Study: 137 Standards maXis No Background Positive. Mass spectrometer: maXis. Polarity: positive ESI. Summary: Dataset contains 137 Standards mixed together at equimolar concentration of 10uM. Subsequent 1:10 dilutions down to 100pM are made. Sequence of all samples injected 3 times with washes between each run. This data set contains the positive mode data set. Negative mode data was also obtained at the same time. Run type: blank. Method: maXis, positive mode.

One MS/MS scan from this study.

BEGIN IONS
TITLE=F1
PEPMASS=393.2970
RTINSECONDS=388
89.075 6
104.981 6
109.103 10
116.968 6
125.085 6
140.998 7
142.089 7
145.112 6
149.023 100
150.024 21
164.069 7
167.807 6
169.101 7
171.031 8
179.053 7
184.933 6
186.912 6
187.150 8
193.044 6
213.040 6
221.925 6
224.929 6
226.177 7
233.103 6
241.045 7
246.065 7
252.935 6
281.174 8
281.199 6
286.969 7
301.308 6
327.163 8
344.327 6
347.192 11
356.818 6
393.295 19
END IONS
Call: Ion formula probably C22H42NaO4+. The call may need more than this one scan.
